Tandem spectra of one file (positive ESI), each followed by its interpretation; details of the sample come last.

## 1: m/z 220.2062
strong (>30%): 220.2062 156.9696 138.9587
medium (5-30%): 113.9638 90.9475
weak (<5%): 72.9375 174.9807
Likely inorganic or metal-containing ion. (p = 0.80). Retention 9.0 min.

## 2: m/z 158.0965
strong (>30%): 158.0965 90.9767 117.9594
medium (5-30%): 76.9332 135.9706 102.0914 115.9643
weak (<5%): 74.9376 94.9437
Likely inorganic or metal-containing ion. A better scan would help confirm this. (p = 0.78). Retention 9.0 min.

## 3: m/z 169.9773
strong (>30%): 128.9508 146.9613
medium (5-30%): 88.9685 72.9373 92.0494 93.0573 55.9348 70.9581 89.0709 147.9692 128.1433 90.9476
Likely inorganic or metal-containing ion. (p = 0.80). Retention 9.0 min.

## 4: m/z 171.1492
strong (>30%): 171.1492 [C9H19N2O+ (precursor)] 89.0710 [C3H9N2O+] 72.0447 [C3H6NO+]
medium (5-30%): 72.9375 116.9721 148.9771 83.0855 [C6H11+] 147.9691 93.0573 90.9478 129.9590
weak (<5%): 89.9400 55.0548 [C4H7+] 130.9664 99.9477 128.1436 [C8H18N+] 148.9613 92.0497 [C6H6N+] 88.9319
[M+H]+ of C9H18N2O; best candidate, uncertain: 3-Cyclohexyl-1,1-dimethylurea, CN(C)C(=O)NC1CCCCC1. (p = 0.59). Retention 9.1 min.
Possible structures for C9H18N2O [M+H]+ (probability): 3-Cyclohexyl-1,1-dimethylurea, CN(C)C(=O)NC1CCCCC1 0.59; other 0.41

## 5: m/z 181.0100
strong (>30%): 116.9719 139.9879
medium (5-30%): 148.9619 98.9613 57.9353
Likely inorganic or metal-containing ion. (p = 0.80). Retention 9.1 min.

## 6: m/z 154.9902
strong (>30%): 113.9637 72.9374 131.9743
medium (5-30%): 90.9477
Likely inorganic or metal-containing ion. (p = 0.80). Retention 9.1 min.

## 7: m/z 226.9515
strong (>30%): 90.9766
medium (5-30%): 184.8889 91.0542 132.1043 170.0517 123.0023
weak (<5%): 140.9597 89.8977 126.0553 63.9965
Reads as salt cluster ion (C3H3O6Na4+). A better scan would help confirm this. (p = 0.95). Retention 9.1 min.

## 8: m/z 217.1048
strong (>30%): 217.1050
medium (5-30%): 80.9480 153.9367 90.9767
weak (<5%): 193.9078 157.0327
Likely inorganic or metal-containing ion. A better scan would help confirm this. (p = 0.78). Retention 9.1 min.

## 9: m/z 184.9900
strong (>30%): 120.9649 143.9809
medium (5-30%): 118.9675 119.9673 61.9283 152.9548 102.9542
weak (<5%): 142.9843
Likely inorganic or metal-containing ion. (p = 0.80). Retention 9.2 min.

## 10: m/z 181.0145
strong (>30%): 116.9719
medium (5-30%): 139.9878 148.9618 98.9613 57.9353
Likely inorganic or metal-containing ion. (p = 0.80). Retention 9.2 min.

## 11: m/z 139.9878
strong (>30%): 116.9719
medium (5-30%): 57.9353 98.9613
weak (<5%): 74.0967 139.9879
Likely inorganic or metal-containing ion. A better scan would help confirm this. (p = 0.78). Retention 9.3 min.

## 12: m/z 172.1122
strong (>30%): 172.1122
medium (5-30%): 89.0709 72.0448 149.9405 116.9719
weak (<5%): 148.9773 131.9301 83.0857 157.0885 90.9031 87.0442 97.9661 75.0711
Tentative composition C12H14N+. Another ion of the same compound would help confirm this. Retention 9.3 min.

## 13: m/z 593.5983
strong (>30%): 310.3099 [C20H40NO+]
medium (5-30%): 309.3260 [C20H41N2+] 327.3379 [C20H43N2O+] 571.6181 472.8339 534.5292 277.3053 236.0929 139.1752 51.9208
C38H77N2O2+; most likely C38H76N2O2 as [M+H]+. No structure assigned. A better scan would help confirm this. (p = 0.73). Retention 9.3 min.
Possible structures for C38H76N2O2 [M+H]+ (probability): CCCCCCCCCCCCCCCCCC(=O)NCCNC(=O)CCCCCCCCCCCCCCCCC 0.46; CC(C)CCCCCCCCCCCCCCC(=O)NCCNC(=O)CCCCCCCCCCCCCCC(C)C 0.23; other 0.31

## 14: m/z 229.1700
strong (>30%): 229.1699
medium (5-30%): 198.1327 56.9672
Tentative composition C15H21N2+. A better scan would help confirm this. Retention 9.3 min.

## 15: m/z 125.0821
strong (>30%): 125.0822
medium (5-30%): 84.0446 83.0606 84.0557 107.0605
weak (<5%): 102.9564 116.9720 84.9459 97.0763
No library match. Formula: undetermined. By mass alone: 97.0763 C5H9N2+, 84.0557 C3H6N3+, 84.0446 C4H6NO+, 83.0606 C4H7N2+. Often a marker: 84.0446 (glutamate or glutamine fragment); isomers are possible. Retention 9.4 min.

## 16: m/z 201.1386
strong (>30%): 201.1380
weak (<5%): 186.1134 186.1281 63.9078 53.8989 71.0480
Tentative composition C13H17N2+. Retention 9.5 min.

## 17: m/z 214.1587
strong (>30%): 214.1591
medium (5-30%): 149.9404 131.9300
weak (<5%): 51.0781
Likely inorganic or metal-containing ion. A better scan would help confirm this. (p = 0.78). Retention 9.5 min.

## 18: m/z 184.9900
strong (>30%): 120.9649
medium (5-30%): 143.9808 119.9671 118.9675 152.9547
Likely inorganic or metal-containing ion. (p = 0.80). Retention 9.5 min.

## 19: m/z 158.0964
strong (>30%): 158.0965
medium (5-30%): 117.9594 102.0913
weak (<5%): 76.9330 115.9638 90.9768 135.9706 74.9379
Likely inorganic or metal-containing ion. (p = 0.80). Retention 9.5 min.

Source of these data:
Organism or sample type: Rattus
MS platform: Q Exactive
Preparation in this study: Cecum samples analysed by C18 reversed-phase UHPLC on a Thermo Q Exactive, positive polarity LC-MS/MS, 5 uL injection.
Material: cecum
Method: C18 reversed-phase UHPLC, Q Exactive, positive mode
Project: SEED - Rat Cecum
Repository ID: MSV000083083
